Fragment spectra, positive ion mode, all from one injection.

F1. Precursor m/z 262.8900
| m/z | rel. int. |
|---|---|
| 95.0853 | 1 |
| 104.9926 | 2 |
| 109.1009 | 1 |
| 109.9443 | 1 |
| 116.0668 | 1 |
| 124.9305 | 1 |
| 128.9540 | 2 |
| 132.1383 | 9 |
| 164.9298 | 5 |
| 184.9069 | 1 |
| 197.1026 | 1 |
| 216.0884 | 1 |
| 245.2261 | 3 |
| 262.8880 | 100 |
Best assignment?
Not annotated. RT = 111 s

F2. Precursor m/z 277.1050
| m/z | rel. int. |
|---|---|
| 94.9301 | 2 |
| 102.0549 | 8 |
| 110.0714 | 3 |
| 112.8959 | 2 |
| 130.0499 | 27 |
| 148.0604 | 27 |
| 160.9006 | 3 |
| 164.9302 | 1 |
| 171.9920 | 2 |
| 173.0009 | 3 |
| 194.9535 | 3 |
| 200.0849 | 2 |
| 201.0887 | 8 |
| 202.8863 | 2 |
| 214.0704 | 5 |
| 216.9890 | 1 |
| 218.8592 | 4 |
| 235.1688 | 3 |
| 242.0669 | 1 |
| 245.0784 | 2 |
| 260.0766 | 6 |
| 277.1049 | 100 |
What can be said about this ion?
Low-mass fragments fit 130.0499 C5H8NO3+, 102.0549 C4H8NO2+. Ranked ion formulas (unconfirmed): C9H18N4O4P+ 0.08. RT = 210 s

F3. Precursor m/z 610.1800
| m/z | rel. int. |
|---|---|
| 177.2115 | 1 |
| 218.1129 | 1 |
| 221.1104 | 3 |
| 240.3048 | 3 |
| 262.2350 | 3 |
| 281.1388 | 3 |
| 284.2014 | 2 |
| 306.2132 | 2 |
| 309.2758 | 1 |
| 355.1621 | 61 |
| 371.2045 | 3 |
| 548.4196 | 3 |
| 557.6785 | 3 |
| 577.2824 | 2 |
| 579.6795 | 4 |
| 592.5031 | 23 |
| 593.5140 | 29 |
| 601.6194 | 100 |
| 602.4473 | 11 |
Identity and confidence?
Reads as siloxane background ion. This scan alone may not settle the call. Confidence 0.79. RT = 218 s

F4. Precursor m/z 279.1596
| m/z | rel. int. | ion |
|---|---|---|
| 95.0857 | 9 | C7H11+ |
| 98.9846 | 6 |  |
| 107.0862 | 4 | C8H11+ |
| 109.1006 | 5 | C8H13+ |
| 149.0233 | 100 | C8H5O3+ |
| 169.8745 | 4 |  |
| 176.0871 | 4 |  |
| 198.9089 | 5 |  |
| 211.9858 | 7 |  |
| 255.8670 | 4 |  |
| 255.9749 | 5 |  |
| 261.2214 | 8 |  |
| 276.0857 | 4 |  |
What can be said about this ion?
Ion C16H23O4+, likely [M+H]+ of C16H22O4; structure open. Likely class: Benzene and substituted derivatives. Confidence 0.90. RT = 131 s.
Candidates for C16H22O4 [M+H]+, with the chance of each: 0.09 Dibutyl phthalate, CCCCOC(=O)c1ccccc1C(=O)OCCCC; 0.05 Octyl hydrogen phthalate, CCCCCCCCOC(=O)c1ccccc1C(=O)O; 0.04 Diisobutyl phthalate, CC(C)COC(=O)c1ccccc1C(=O)OCC(C)C; 0.82 something else

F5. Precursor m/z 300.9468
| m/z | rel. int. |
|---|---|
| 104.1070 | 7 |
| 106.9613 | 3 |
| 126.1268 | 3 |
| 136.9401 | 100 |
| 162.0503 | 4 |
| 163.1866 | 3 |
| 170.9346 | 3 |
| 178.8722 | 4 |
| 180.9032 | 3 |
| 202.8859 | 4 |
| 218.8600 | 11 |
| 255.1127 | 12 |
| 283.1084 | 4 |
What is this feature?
Likely salt cluster ion: C6H9O6Na2K2+. Confidence 0.97. RT = 206 s

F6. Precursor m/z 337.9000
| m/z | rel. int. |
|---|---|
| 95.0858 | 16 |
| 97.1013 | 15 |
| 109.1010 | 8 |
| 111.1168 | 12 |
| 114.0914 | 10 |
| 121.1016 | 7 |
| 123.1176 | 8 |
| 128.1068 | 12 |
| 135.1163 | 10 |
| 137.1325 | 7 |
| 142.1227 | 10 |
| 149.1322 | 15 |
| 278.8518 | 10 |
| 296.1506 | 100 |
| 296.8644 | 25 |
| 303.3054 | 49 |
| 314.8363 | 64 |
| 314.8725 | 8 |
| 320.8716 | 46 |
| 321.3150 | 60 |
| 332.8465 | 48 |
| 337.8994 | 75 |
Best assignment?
Low-mass fragments fit 137.1325 C10H17+, 123.1176 C9H15+, 121.1016 C9H13+, 111.1168 C8H15+, 109.1010 C8H13+, 97.1013 C7H13+, 95.0858 C7H11+. RT = 116 s

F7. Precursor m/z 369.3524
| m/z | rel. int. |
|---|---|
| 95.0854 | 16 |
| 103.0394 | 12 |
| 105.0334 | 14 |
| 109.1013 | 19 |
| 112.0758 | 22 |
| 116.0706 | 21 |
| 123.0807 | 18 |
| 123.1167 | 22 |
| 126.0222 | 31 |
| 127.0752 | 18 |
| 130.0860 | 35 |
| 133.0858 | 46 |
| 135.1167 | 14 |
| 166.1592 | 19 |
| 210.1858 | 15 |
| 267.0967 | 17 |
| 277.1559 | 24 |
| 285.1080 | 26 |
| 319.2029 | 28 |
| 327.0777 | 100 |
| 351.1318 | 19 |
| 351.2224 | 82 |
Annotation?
Low-mass fragments fit 166.1592 C11H20N+, 135.1167 C10H15+, 123.1167 C9H15+, 116.0706 C5H10NO2+, 109.1013 C8H13+, 103.0394 C4H7O3+, 95.0854 C7H11+. RT = 177 s

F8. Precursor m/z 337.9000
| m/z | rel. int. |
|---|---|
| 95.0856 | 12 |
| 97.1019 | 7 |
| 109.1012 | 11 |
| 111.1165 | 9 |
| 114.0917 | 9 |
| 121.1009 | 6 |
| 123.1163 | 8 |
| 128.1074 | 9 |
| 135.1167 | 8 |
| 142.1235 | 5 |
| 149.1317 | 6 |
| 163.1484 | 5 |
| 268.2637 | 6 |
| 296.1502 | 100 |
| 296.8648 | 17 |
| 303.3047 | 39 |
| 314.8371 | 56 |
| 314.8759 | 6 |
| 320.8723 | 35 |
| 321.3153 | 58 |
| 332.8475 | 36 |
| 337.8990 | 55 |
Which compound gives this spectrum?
Neutral losses: NH3 to 320.8723. Low-mass fragments fit 135.1167 C10H15+, 121.1009 C9H13+, 111.1165 C8H15+, 109.1012 C8H13+, 97.1019 C7H13+, 95.0856 C7H11+. RT = 49 s

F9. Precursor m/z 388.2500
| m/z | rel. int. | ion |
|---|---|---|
| 123.0811 | 7 | C8H11O+ |
| 133.0859 | 100 | C6H13O3+ |
| 174.9130 | 6 |  |
| 177.1120 | 36 | C8H17O4+ |
| 294.0879 | 6 |  |
| 327.2014 | 9 | C14H31O8+ |
| 371.2283 | 59 | C16H35O9+ |
| 381.2567 | 7 |  |
Identity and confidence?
Likely Octaethylene glycol, OCCOCCOCCOCCOCCOCCOCCOCCO or a close isomer (C16H34O9, [M+NH4]+). Likely class: Organooxygen compounds. Confidence 0.87. RT = 53 s.
Candidates for C16H34O9 [M+NH4]+, with the chance of each: 0.45 Octaethylene glycol, OCCOCCOCCOCCOCCOCCOCCOCCO; 0.55 something else

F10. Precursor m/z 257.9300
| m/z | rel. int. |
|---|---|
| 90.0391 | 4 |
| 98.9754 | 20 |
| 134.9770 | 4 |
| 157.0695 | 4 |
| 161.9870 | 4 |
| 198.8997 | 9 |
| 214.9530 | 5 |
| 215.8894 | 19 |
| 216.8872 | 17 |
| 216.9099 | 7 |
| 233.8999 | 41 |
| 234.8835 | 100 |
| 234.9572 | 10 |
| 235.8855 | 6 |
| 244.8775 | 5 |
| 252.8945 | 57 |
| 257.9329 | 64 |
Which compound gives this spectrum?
Reads as inorganic or metal-containing ion. Confidence 0.80. RT = 8 s

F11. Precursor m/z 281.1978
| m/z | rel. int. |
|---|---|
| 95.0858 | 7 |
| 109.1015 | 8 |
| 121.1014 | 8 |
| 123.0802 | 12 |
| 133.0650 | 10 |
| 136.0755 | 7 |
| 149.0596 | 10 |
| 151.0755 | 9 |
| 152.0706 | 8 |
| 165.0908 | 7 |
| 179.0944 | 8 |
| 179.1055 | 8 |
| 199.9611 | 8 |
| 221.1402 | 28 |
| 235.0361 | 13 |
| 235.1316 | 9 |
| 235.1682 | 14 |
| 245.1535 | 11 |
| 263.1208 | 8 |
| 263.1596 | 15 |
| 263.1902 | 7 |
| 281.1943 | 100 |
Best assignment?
Low-mass fragments fit 121.1014 C9H13+, 109.1015 C8H13+, 95.0858 C7H11+. RT = 177 s

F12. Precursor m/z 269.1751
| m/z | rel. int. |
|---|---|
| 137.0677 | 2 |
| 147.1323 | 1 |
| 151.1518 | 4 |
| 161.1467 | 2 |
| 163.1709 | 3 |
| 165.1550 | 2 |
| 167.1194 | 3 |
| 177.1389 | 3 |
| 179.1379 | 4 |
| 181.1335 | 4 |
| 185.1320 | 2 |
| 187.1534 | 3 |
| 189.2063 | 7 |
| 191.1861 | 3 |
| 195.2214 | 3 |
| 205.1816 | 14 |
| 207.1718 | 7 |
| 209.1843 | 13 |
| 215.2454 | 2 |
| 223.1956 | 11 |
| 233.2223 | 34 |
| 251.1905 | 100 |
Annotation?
The ion is C15H25O4+. This scan alone may not settle the call. Much of the strong signal is not assigned to this ion. RT = 165 s

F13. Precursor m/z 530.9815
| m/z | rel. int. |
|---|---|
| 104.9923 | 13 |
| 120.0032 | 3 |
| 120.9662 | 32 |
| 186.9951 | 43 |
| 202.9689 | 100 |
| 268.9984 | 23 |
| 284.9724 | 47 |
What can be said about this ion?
Reads as inorganic or metal-containing ion. Confidence 0.80. RT = 196 s

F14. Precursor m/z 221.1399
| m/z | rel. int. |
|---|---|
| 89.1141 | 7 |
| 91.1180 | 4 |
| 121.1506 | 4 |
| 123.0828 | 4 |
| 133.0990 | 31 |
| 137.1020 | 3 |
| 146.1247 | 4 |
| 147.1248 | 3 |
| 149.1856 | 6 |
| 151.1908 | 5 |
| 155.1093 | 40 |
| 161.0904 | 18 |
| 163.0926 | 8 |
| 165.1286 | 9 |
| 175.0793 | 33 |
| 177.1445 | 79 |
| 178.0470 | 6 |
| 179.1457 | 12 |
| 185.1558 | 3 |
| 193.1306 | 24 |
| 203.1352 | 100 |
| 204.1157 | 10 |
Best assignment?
Best ion formula, uncertain: C10H21O5+. Another ion of the same compound would help confirm this. Much of the strong signal is not assigned to this ion. RT = 176 s

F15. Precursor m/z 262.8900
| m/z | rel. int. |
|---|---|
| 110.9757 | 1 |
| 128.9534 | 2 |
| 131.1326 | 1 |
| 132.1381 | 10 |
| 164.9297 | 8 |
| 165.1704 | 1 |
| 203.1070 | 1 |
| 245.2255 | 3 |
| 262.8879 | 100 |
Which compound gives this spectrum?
Reads as inorganic or metal-containing ion. This scan alone may not settle the call. Confidence 0.54. RT = 46 s

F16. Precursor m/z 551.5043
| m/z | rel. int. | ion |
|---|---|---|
| 95.0856 | 43 | C7H11+ |
| 97.1013 | 14 | C7H13+ |
| 109.1012 | 28 | C8H13+ |
| 111.1172 | 4 | C8H15+ |
| 114.8537 | 3 |  |
| 123.1168 | 19 | C9H15+ |
| 125.1303 | 3 |  |
| 137.1323 | 6 | C10H17+ |
| 168.0287 | 3 |  |
| 221.2255 | 6 | C16H29+ |
| 239.2371 | 27 | C16H31O+ |
| 289.8601 | 2 |  |
| 293.0277 | 2 |  |
| 336.0509 | 2 |  |
| 341.3165 | 2 |  |
| 352.2466 | 2 |  |
| 391.7950 | 10 |  |
| 439.2028 | 9 |  |
| 471.7599 | 10 |  |
| 489.7671 | 7 |  |
| 495.2655 | 15 |  |
| 551.5023 | 100 | C35H67O4+ (precursor) |
Annotation?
The ion is C35H67O4+. Likely class: Glycerolipids. Confidence 1.00. RT = 113 s

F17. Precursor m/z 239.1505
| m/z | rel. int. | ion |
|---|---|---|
| 95.0856 | 3 |  |
| 109.0650 | 2 |  |
| 121.1010 | 3 |  |
| 123.0806 | 4 | C8H11O+ |
| 133.0860 | 100 | C6H13O3+ |
| 137.0960 | 3 |  |
| 151.0964 | 9 | C6H15O4+ |
| 151.1477 | 3 |  |
| 155.0451 | 4 |  |
| 155.0706 | 3 |  |
| 155.0927 | 3 |  |
| 175.1119 | 3 |  |
| 177.1119 | 10 | C8H17O4+ |
| 179.1064 | 9 |  |
| 179.1432 | 6 |  |
| 181.0859 | 19 |  |
| 193.1224 | 7 |  |
| 195.1228 | 8 | C8H19O5+ |
| 197.1039 | 4 |  |
| 203.1068 | 5 |  |
| 221.1165 | 11 |  |
| 221.1515 | 3 |  |
Best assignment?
[M+H]+ of C10H22O6, probably pentaethylene glycol, OCCOCCOCCOCCOCCO. Likely class: Organooxygen compounds. Confidence 0.86. RT = 176 s.
Candidates for C10H22O6 [M+H]+, with the chance of each: 0.86 pentaethylene glycol, OCCOCCOCCOCCOCCO; 0.14 something else

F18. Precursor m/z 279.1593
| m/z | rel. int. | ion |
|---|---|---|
| 95.0168 | 4 |  |
| 95.0859 | 11 | C7H11+ |
| 98.9843 | 27 |  |
| 109.1006 | 9 | C8H13+ |
| 121.1016 | 8 | C9H13+ |
| 123.1172 | 7 | C9H15+ |
| 149.0234 | 100 | C8H5O3+ |
| 198.9084 | 18 |  |
| 201.0466 | 5 |  |
| 211.9848 | 15 |  |
| 230.2671 | 5 |  |
| 247.8515 | 3 |  |
| 250.2956 | 4 |  |
| 252.8395 | 6 |  |
| 254.8681 | 6 |  |
| 255.8676 | 15 |  |
| 255.9746 | 16 |  |
| 261.2213 | 11 |  |
| 271.1422 | 4 |  |
| 273.8760 | 5 |  |
What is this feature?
Ion C16H23O4+, likely [M+H]+ of C16H22O4; structure open. Likely class: Benzene and substituted derivatives. Confidence 0.86. RT = 4 s

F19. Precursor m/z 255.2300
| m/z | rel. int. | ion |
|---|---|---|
| 95.0859 | 17 | C7H11+ |
| 107.0856 | 5 | C8H11+ |
| 109.1014 | 13 | C8H13+ |
| 121.1002 | 5 | C9H13+ |
| 123.1170 | 10 | C9H15+ |
| 135.1168 | 10 | C10H15+ |
| 149.1333 | 7 |  |
| 195.1380 | 14 |  |
| 196.1693 | 7 |  |
| 209.1204 | 5 |  |
| 219.2109 | 10 | C16H27+ |
| 237.1122 | 6 |  |
| 237.1847 | 21 |  |
| 237.2202 | 12 | C16H29O+ |
| 238.1800 | 9 |  |
| 255.2311 | 100 | C16H31O2+ (precursor) |
Annotation?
Best ion formula, uncertain: C16H31O2+. This scan alone may not settle the call. Confidence 0.72. RT = 57 s

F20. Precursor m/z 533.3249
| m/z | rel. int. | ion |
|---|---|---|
| 98.0049 | 3 |  |
| 102.0676 | 23 |  |
| 103.0382 | 5 | C4H7O3+ |
| 117.0910 | 4 |  |
| 124.0808 | 8 |  |
| 131.0700 | 7 | C6H11O3+ |
| 133.0858 | 100 |  |
| 155.0991 | 5 |  |
| 156.0960 | 3 |  |
| 175.0967 | 4 | C8H15O4+ |
| 177.1118 | 22 |  |
| 199.1251 | 3 |  |
| 219.1218 | 4 |  |
| 221.1384 | 5 |  |
| 361.2737 | 4 | C23H37O3+ |
| 381.4617 | 3 |  |
| 394.4246 | 3 |  |
| 415.8318 | 3 |  |
| 462.2674 | 19 | C26H40NO4S+ |
| 480.2794 | 4 |  |
| 502.2428 | 3 |  |
What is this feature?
Best ion formula, uncertain: C26H49N2O7S+. Confidence 0.55. RT = 164 s.
Candidates for C26H45NO7S [M+NH4]+, with the chance of each: 0.13 CC(CCC(=O)NCCS(=O)(=O)O)C1CCC2C3CC(O)C4CC(O)CCC4(C)C3CC(O)C12C; 0.06 taurohyocholic acid, CC(CCC(=O)NCCS(=O)(=O)O)C1CCC2C3C(O)C(O)C4CC(O)CCC4(C)C3CCC12C; 0.03 CC(CCC(=O)NCCS(=O)(=O)O)C1C(O)CC2C3C(O)CC4CC(O)CCC4(C)C3CCC21C; 0.78 something else

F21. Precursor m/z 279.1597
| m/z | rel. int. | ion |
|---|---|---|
| 95.9895 | 4 |  |
| 97.1014 | 5 | C7H13+ |
| 98.9849 | 7 |  |
| 109.1012 | 7 | C8H13+ |
| 121.1012 | 7 | C9H13+ |
| 135.1187 | 6 |  |
| 137.1320 | 5 | C10H17+ |
| 149.0234 | 100 | C8H5O3+ |
| 180.9333 | 5 |  |
| 198.9096 | 6 |  |
| 201.0485 | 4 |  |
| 211.9850 | 10 |  |
| 228.0798 | 4 |  |
| 228.9888 | 4 |  |
| 236.0385 | 3 |  |
| 243.2109 | 7 |  |
| 244.2949 | 4 |  |
| 255.9767 | 7 |  |
| 265.8817 | 4 |  |
| 279.1593 | 14 | C16H23O4+ (precursor) |
Which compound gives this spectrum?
Ion C16H23O4+, likely [M+H]+ of C16H22O4; structure open. Likely class: Benzene and substituted derivatives. Confidence 0.84. RT = 67 s.
Candidates for C16H22O4 [M+H]+, with the chance of each: 0.09 Dibutyl phthalate, CCCCOC(=O)c1ccccc1C(=O)OCCCC; 0.03 Octyl hydrogen phthalate, CCCCCCCCOC(=O)c1ccccc1C(=O)O; 0.88 something else

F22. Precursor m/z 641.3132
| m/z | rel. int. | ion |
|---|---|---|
| 126.0221 | 23 | C2H8NO3S+ |
| 133.0857 | 3 |  |
| 159.1166 | 1 |  |
| 208.0635 | 2 |  |
| 213.1634 | 1 |  |
| 227.1432 | 2 |  |
| 309.1227 | 2 |  |
| 319.2422 | 8 |  |
| 337.2528 | 33 |  |
| 352.1575 | 1 |  |
| 355.1284 | 1 |  |
| 355.2633 | 5 |  |
| 462.2675 | 100 |  |
| 480.2779 | 24 |  |
| 498.2903 | 1 |  |
What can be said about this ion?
Best ion formula, uncertain: C28H53N2O10S2+. Confidence 0.57. RT = 172 s.
Candidates for C28H49NO10S2 [M+NH4]+, with the chance of each: 0.15 CC(CCC(=O)NCCS(=O)(=O)O)C1CCC2C3C(O)CC4CC(OS(=O)(=O)CCO)CCC4(C)C3CC(O)C12C (in silico); 0.85 something else

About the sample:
Organism: Mus musculus; MERS coronavirus
Instrument: LTQ Orbitrap Velos
Preparation in this study: MPLEx chloroform/methanol extraction of lung homogenate; lipid (organic) phase analysed by LC-MS/MS on an LTQ Orbitrap Velos, positive mode, HSS T3 column.
Study design: Lipidomics of lungs from hDPP4 transgenic mice infected with mouse-adapted icMERS-CoV at two doses, compared with mock-infected controls, sampled on days 2, 4 and 7. The study is part of a multi-omics compendium of host responses to viral infection.
Material: lung
Method: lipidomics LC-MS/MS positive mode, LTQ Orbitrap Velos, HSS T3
Strain: C57BL/6J-hDPP4
Time: day 7
Treatment: icMERS-CoV MA1 infection, 5x10^6 pfu
Dose: 5x10^6 pfu
Study: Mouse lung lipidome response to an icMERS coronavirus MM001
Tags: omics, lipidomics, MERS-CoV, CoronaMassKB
